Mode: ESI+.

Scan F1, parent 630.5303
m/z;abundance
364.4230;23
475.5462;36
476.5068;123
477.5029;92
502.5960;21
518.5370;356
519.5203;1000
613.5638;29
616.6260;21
Likely inorganic or metal-containing ion. A better scan would help confirm this. Eluted at 33.9 min.

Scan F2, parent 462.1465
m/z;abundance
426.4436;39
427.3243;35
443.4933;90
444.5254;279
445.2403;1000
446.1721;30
Best ion formula, uncertain: C22H30ClNNaO4S+. A better scan would help confirm this. Much of the strong signal is not assigned to this ion. Eluted at 34.1 min.

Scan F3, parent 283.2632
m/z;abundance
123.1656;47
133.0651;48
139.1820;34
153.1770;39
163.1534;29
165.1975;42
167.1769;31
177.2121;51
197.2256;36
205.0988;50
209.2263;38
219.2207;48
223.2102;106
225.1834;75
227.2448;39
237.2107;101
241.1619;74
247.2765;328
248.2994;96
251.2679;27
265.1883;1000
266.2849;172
Best ion formula, uncertain: C18H35O2+. Eluted at 34.1 min.

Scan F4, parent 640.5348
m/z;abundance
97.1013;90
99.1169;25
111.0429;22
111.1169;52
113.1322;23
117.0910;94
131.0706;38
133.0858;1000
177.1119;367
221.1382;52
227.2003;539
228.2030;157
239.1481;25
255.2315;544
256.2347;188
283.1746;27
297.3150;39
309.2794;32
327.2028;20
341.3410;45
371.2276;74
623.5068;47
Tentatively CCCCCCCCCCCCCCCCCCOCCOCCOCCOCCOCCOCCOCCOCCO or a related isomer (C34H70O9, [M+NH4]+). Likely class: Organooxygen compounds. Eluted at 34.1 min.
Structure candidates for C34H70O9 [M+NH4]+, most likely first: 0.57 CCCCCCCCCCCCCCCCCCOCCOCCOCCOCCOCCOCCOCCOCCO; 0.43 something else
Peaks: 97.1013 C7H13+; 111.1169 C8H15+; 117.0910 C6H13O2+; 227.2003 C14H27O2+; 255.2315 C16H31O2+; 341.3410 C22H45O2+; 371.2276 C16H35O9+; 623.5068 C34H71O9+ (loss of NH3)

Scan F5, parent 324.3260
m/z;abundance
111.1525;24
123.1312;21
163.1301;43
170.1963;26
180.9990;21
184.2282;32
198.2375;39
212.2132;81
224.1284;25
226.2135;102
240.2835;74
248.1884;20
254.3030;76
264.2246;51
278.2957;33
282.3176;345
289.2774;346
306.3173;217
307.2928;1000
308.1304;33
Best ion formula, uncertain: C21H42NO+. Eluted at 34.1 min.

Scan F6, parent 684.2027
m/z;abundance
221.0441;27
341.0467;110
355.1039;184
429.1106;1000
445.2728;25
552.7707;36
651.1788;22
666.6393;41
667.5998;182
Likely siloxane background ion. A better scan would help confirm this. Eluted at 34.3 min.

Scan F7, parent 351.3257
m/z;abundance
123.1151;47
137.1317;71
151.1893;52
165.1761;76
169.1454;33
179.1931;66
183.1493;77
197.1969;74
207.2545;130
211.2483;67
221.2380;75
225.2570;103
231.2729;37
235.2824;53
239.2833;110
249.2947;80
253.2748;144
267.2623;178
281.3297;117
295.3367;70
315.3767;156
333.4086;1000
Ion formula C23H43O2+; adduct and structure open. A better scan would help confirm this. Much of the strong signal is not assigned to this ion. Eluted at 34.3 min.

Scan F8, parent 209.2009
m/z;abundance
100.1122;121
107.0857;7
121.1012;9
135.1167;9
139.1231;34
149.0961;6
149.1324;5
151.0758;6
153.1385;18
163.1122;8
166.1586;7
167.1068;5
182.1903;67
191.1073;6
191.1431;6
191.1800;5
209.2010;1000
Likely formula C13H24N2 ([M+H]+, ion C13H25N2+). Eluted at 34.4 min.
Peaks: 100.1122 C6H14N+; 107.0857 C8H11+; 121.1012 C9H13+ (loss of C4H12N2); 135.1167 C10H15+ (loss of C3H10N2); 139.1231 C8H15N2+ (loss of C5H10); 149.1324 C11H17+ (loss of C2H8N2); 153.1385 C9H17N2+ (loss of C4H8); 166.1586 C11H20N+ (loss of C2H5N); 182.1903 C12H24N+ (loss of HCN); 209.2010 precursor

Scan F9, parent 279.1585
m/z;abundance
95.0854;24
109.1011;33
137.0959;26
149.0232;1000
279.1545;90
Tentatively Dibutyl phthalate, CCCCOC(=O)c1ccccc1C(=O)OCCCC or a related isomer (C16H22O4, [M+H]+). Likely class: Benzene and substituted derivatives. Eluted at 34.4 min.
Structure candidates for C16H22O4 [M+H]+, most likely first: 0.52 Dibutyl phthalate, CCCCOC(=O)c1ccccc1C(=O)OCCCC; 0.07 Diisobutyl phthalate, CC(C)COC(=O)c1ccccc1C(=O)OCC(C)C; 0.05 MEHP, CCCCC(CC)COC(=O)c1ccccc1C(=O)O; 0.36 something else
Peaks: 149.0232 C8H5O3+

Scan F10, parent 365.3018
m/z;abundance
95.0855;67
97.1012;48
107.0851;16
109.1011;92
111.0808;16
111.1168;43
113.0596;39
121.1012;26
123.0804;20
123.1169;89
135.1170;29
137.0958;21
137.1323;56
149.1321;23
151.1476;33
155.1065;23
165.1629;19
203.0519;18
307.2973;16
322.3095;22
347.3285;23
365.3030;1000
Best ion formula, uncertain: C23H41O3+. A better scan would help confirm this. Eluted at 34.5 min.
Peaks: 95.0855 C7H11+; 97.1012 C7H13+; 107.0851 C8H11+; 109.1011 C8H13+; 111.0808 C7H11O+; 111.1168 C8H15+; 113.0596 C6H9O2+; 121.1012 C9H13+; 123.0804 C8H11O+; 123.1169 C9H15+; 135.1170 C10H15+; 137.0958 C9H13O+; 137.1323 C10H17+; 149.1321 C11H17+; 151.1476 C11H19+; 155.1065 C9H15O2+; 165.1629 C12H21+; 307.2973 C21H39O+ (loss of C2H2O2); 365.3030 precursor

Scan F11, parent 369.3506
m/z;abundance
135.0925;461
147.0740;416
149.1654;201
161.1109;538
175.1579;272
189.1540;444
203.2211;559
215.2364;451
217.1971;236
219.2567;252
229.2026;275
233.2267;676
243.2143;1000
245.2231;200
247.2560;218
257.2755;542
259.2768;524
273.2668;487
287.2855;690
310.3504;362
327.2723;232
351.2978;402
Ion formula C27H45+; adduct and structure open. A better scan would help confirm this. Much of the strong signal is not assigned to this ion. Eluted at 34.6 min.

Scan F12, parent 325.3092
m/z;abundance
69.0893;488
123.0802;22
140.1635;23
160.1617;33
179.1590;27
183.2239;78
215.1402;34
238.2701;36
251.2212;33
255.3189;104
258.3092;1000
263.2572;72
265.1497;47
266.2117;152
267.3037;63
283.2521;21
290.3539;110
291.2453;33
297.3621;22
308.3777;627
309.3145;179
Best ion formula, uncertain: C21H41O2+. A better scan would help confirm this. Much of the strong signal is not assigned to this ion. Eluted at 34.7 min.

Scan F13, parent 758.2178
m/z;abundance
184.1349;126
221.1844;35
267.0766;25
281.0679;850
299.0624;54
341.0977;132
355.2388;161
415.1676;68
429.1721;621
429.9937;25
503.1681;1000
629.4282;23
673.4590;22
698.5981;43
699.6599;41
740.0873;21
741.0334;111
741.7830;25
Likely siloxane background ion. A better scan would help confirm this. Eluted at 34.8 min.

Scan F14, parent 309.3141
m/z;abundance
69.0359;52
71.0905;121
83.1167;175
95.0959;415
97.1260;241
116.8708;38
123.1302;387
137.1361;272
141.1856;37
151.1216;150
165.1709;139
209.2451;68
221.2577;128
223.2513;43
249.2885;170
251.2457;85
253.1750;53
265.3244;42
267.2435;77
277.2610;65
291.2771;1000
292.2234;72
Best ion formula, uncertain: C21H41O+. A better scan would help confirm this. Eluted at 34.9 min.

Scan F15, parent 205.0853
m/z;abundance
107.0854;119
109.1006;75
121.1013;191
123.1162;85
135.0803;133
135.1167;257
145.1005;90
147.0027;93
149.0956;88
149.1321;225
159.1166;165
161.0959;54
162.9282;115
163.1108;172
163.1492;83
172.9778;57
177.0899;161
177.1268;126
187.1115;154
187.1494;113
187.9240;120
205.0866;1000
Ion formula C12H13O3+; adduct and structure open. A better scan would help confirm this. Eluted at 34.9 min.

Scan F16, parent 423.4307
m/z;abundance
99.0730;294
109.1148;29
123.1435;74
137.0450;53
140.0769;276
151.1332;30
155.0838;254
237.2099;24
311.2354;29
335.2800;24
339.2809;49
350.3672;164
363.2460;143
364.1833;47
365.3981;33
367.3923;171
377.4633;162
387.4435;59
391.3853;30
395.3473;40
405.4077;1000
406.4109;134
Best ion formula, uncertain: C27H55N2O+. A better scan would help confirm this. Much of the strong signal is not assigned to this ion. Eluted at 35.0 min.

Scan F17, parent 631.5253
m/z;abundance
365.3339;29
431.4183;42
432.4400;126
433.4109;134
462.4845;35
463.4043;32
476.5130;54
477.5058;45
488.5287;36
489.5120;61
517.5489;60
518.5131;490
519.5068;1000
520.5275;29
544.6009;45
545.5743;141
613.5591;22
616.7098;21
Likely inorganic or metal-containing ion. A better scan would help confirm this. Eluted at 35.0 min.

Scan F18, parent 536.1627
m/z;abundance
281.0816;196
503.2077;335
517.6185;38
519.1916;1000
Likely siloxane background ion. A better scan would help confirm this. Eluted at 35.1 min.

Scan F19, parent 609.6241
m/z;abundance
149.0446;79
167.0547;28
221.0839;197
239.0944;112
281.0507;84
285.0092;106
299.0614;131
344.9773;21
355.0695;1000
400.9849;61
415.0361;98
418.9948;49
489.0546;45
Likely siloxane background ion. Eluted at 35.1 min.

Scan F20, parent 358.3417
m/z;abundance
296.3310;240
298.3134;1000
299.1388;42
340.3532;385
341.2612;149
Best ion formula, uncertain: C20H44N3O2+. A better scan would help confirm this. Eluted at 35.3 min.

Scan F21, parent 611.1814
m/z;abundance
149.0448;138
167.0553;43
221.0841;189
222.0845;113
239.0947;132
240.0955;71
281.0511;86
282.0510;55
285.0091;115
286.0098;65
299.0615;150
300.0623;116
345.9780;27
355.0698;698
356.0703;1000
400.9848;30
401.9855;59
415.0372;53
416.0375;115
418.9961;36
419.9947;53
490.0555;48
Likely siloxane background ion. Eluted at 35.4 min.

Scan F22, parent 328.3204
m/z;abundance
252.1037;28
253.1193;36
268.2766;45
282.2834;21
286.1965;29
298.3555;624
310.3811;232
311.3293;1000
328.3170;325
Ion formula C20H42NO2+; adduct and structure open. A better scan would help confirm this. Much of the strong signal is not assigned to this ion. Eluted at 35.4 min.

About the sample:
Source: Homo sapiens
Instrument: LTQ Orbitrap Velos
Study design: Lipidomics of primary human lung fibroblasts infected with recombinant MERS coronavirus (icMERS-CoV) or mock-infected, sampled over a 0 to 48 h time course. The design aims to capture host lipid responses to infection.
This injection: method: lipidomics LC-MS/MS, HSST3 column, positive mode; material: primary lung fibroblasts; treatment: icMERS-CoV infection; time: 48 h
Study: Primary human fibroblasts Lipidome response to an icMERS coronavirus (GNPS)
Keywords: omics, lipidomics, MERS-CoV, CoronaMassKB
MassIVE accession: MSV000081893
